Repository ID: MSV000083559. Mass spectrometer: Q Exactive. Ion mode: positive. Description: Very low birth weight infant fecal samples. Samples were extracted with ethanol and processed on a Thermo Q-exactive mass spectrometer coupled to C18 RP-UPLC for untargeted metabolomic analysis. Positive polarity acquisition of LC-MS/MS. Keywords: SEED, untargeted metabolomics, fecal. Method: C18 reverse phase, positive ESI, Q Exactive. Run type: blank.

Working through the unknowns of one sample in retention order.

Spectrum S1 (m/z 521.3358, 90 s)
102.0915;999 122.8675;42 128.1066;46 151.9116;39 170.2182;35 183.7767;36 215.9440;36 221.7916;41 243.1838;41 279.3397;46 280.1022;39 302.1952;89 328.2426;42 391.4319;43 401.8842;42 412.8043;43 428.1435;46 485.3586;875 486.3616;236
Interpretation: Losses from the precursor: HCl to 485.3586. Fragments with one fitting formula: 102.0915 C5H12NO+. Formula: undetermined. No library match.

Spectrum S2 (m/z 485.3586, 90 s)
81.0701;24 84.0809;37 102.0914;999[C5H12NO+] 103.0947;45 123.1169;82[C9H15+] 128.1070;53[C7H14NO+] 184.1700;39 302.1957;92[C15H28NO5+ from *OC(=O)CCC(=O)OC1CC(C)(C)N(CCO)C(C)(C)C1] 485.3586;395[precursor]
Interpretation: [M+H]+ of C26H48N2O6, probably CC1(C)CC(OC(=O)CCC(=O)OC2CC(C)(C)N(CCO)C(C)(C)C2)CC(C)(C)N1CCO. Likely class: Piperidines.
Candidates for C26H48N2O6 [M+H]+, with the chance of each: 0.72 CC1(C)CC(OC(=O)CCC(=O)OC2CC(C)(C)N(CCO)C(C)(C)C2)CC(C)(C)N1CCO; 0.04 CCON1C(C)(C)CC(OC(=O)CCC(=O)OC2CC(C)(C)N(OCC)C(C)(C)C2)CC1(C)C; 0.24 not listed

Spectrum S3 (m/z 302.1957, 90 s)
58.0657;112[C3H8N+] 62.0606;71[C2H8NO+] 62.9248;49 81.0699;84[C6H9+] 89.0238;127[C3H5O3+] 102.0914;886[C5H12NO+] 123.1172;280[C9H15+] 140.1435;137[C9H18N+] 302.1958;999[precursor]
Interpretation: Tentatively CC1(C)CC(OC(=O)CCC(=O)O)CC(C)(C)N1CCO (C15H27NO5, [M+H]+).
Candidates for C15H27NO5 [M+H]+, with the chance of each: 0.69 CC1(C)CC(OC(=O)CCC(=O)O)CC(C)(C)N1CCO; 0.31 not listed

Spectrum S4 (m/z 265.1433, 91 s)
69.0339;150[C4H5O+] 81.0702;258[C6H9+] 93.0700;293[C7H9+] 95.0493;358[C6H7O+] 95.0855;148[C7H11+] 102.0915;500 105.0700;313[C8H9+] 109.0650;303[C7H9O+] 119.0860;454[C9H11+] 121.0649;361[C8H9O+] 123.0806;149[C8H11O+] 123.1169;223[C9H15+] 135.0805;646[C9H11O+] 145.1011;266[C11H13+] 147.0806;240[C10H11O+] 149.0964;255[C10H13O+] 157.1015;256[C12H13+] 159.0805;387[C11H11O+] 159.1171;400[C12H15+] 161.0963;500[C11H13O+] 165.0911;407[C10H13O2+] 173.0963;277[C12H13O+] 173.1324;294[C13H17+] 175.0754;775[C11H11O2+] 175.1116;397[C12H15O+] 187.1126;533[C13H15O+] 193.1385;674 201.1274;340[C14H17O+] 202.1074;323 203.1071;630[C13H15O2+] 211.1109;252[C15H15O+] 215.1520;247 217.1221;237[C14H17O2+] 229.1227;347[C15H17O2+] 247.1331;556[C15H19O3+] 265.1430;999[precursor]
Interpretation: Likely formula C15H20O4 ([M+H]+, ion C15H21O4+).

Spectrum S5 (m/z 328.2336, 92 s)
87.9529;28 89.0599;999[C4H9O2+] 92.8681;34 98.9842;174 133.0860;731[C6H13O3+] 134.0892;51 149.0605;47[C9H9O2+] 170.0576;150 177.1121;205[C8H17O4+] 247.1194;76 276.7656;31 283.1750;869[C12H27O7+] 284.1778;132 328.2333;74[precursor]
Interpretation: Tentatively CCOCCOCCOCCOCCOCCOCCO (C14H30O7, [M+NH4]+). Likely class: Organooxygen compounds.
Candidates for C14H30O7 [M+NH4]+, with the chance of each: 0.61 CCOCCOCCOCCOCCOCCOCCO; 0.39 not listed

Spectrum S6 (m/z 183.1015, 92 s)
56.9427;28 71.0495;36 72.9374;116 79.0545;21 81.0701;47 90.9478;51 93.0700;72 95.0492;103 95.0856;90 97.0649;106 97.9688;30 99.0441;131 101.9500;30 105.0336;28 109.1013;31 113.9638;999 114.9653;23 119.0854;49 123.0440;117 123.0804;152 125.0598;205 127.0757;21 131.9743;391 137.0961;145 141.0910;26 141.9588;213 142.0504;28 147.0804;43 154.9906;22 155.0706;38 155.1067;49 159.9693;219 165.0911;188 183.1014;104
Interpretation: Likely formula C10H14O3 ([M+H]+, ion C10H15O3+). Some main peaks are unassigned, so the spectrum may be mixed.

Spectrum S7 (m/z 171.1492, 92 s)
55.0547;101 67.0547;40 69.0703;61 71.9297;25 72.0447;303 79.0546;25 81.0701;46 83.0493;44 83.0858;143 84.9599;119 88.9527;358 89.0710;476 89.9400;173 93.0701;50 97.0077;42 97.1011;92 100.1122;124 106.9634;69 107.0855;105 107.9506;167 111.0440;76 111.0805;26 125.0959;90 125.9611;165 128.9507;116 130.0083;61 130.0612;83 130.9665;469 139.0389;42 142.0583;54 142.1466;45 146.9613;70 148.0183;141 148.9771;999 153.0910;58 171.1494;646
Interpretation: Likely formula C9H18N2O ([M+H]+, ion C9H19N2O+). Some main peaks are unassigned, so the spectrum may be mixed.

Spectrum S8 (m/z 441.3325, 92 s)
58.0657;84[C3H8N+] 81.0702;23 84.0810;42[C5H10N+] 102.0914;999[C5H12NO+] 103.0948;50 123.1169;91[C9H15+] 128.1070;36 140.1436;104[C9H18N+] 173.0213;41 184.1698;34 258.1700;27 441.3329;495[precursor]
Interpretation: Likely formula C24H44N2O5 ([M+H]+, ion C24H45N2O5+). Likely class: Piperidines.
Candidates for C24H44N2O5 [M+H]+, with the chance of each: 0.16 CC1(C)CC(OC(=O)CCC(=O)OC2CC(C)(C)N(CCO)C(C)(C)C2)CC(C)(C)N1 (in silico); 0.84 not listed

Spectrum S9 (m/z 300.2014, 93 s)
89.0598;999[C4H9O2+ from *CCOCCO] 90.0631;47 133.0860;554[C6H13O3+ from *CCOCCOCCO] 134.0895;41 177.1123;152 195.1233;29 239.1493;25 283.1749;444[C12H27O7+] 284.1794;60
Interpretation: [M+NH4]+ of C12H26O7, probably Hexaethylene glycol, OCCOCCOCCOCCOCCOCCO.
Candidates for C12H26O7 [M+NH4]+, with the chance of each: 0.80 Hexaethylene glycol, OCCOCCOCCOCCOCCOCCO; 0.20 not listed

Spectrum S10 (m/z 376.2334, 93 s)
62.0605;53[C2H8NO+] 81.0700;41[C6H9+] 84.0810;27 102.0914;999[C5H12NO+] 103.0949;50 123.1169;165[C9H15+] 128.1068;30 376.2332;336[precursor]
Interpretation: Best ion formula, uncertain: C18H34NO7+.

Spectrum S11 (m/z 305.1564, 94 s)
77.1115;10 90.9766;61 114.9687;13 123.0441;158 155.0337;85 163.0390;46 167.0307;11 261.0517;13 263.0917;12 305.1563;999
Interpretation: The ion is C12H26NaO7+. This ion alone may not settle the call.

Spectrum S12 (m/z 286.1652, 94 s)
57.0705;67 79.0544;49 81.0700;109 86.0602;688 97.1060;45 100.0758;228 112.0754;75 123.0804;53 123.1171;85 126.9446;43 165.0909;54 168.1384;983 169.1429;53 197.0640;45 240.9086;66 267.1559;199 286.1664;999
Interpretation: Candidate ion formulas, none certain: C14H24NO5+ (score 0.81, explains 73%). If C14H24NO5+: fragments: 168.1384 C10H18NO+, 165.0909 C10H13O2+, 123.1171 C9H15+, 123.0804 C8H11O+, 112.0754 C6H10NO+, 100.0758 C5H10NO+, 86.0602 C4H8NO+, 81.0700 C6H9+, 79.0544 C6H7+, 57.0705 C4H9+. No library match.

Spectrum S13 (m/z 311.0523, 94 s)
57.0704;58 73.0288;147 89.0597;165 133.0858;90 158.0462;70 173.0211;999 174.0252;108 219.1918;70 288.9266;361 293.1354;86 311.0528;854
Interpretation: Fragments with one fitting formula: 89.0597 C4H9O2+, 73.0288 C3H5O2+, 57.0704 C4H9+. Commonly read as 89.0597 (polyethylene glycol unit), though other structures fit. Formula: undetermined. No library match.

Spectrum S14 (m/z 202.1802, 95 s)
57.0704;127[C4H9+] 62.0605;999[C2H8NO+] 63.0638;22 67.0546;29 81.0701;75[C6H9+] 85.0650;44[C5H9O+] 102.0914;88[C5H12NO+] 123.1169;226[C9H15+] 139.0755;58 146.1179;67[C7H16NO2+] 167.0708;22 202.1802;406[precursor]
Interpretation: [M+H]+ of C11H23NO2, probably 4-Hydroxy-1-(2-hydroxyethyl)-2,2,6,6-tetramethylpiperidine, CC1(C)CC(O)CC(C)(C)N1CCO.
Candidates for C11H23NO2 [M+H]+, with the chance of each: 0.85 4-Hydroxy-1-(2-hydroxyethyl)-2,2,6,6-tetramethylpiperidine, CC1(C)CC(O)CC(C)(C)N1CCO; 0.15 not listed

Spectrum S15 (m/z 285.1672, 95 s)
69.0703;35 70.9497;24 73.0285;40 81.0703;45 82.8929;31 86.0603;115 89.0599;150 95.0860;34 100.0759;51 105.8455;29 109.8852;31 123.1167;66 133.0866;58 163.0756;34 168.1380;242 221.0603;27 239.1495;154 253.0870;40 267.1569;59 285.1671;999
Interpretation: Losses from the precursor: H2O to 267.1569. Fragments with one fitting formula: 133.0866 C6H13O3+, 123.1167 C9H15+, 100.0759 C5H10NO+, 95.0860 C7H11+, 89.0599 C4H9O2+, 86.0603 C4H8NO+, 81.0703 C6H9+, 73.0285 C3H5O2+, 69.0703 C5H9+. Commonly read as 133.0866 (polyethylene glycol unit), 89.0599 (polyethylene glycol unit), though other structures fit. Formula: undetermined. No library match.

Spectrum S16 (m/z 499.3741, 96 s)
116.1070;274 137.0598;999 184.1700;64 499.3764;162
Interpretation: Candidate ion formulas, none certain: C27H51N2O6+ (score 0.66, explains 82%). If C27H51N2O6+: assigned ions: 184.1700 C11H22NO+, 137.0598 C8H9O2+, 116.1070 C6H14NO+. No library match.
